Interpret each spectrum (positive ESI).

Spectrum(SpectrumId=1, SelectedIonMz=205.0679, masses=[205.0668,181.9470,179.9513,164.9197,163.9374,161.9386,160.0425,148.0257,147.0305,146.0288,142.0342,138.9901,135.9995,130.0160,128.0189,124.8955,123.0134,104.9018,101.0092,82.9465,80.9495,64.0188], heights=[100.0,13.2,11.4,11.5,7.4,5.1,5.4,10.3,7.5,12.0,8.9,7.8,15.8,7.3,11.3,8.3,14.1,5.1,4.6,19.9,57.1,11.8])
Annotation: Best ion formula, uncertain: C6H14NaO6+. A better scan would help confirm this. Much of the strong signal is not assigned to this ion. tR 43 s.

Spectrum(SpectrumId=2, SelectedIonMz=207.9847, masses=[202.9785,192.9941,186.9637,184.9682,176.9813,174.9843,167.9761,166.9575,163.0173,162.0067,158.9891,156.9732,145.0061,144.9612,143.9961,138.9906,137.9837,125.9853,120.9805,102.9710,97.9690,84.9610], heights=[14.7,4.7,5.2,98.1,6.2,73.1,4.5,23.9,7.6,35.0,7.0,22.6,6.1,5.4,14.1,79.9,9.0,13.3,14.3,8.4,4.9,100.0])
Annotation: Reads as inorganic or metal-containing ion. Confidence 0.80. tR 110 s.

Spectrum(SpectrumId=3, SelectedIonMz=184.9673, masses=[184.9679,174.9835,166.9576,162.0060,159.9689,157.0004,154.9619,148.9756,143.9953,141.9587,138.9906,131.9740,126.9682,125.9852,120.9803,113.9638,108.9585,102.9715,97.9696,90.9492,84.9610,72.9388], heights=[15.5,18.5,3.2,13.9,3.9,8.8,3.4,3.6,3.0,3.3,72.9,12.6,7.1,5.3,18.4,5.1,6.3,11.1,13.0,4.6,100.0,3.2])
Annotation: Reads as inorganic or metal-containing ion. Confidence 0.80. tR 144 s.

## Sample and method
Sample origin: Taonia atomaria
Mass spectrometer: LCMS-qTOF
Preparation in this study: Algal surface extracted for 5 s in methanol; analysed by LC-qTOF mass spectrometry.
Extract: methanol, 5 s surface dip
Material: algal surface extract
Data set: Taonia atomaria EMPREINTES project
MassIVE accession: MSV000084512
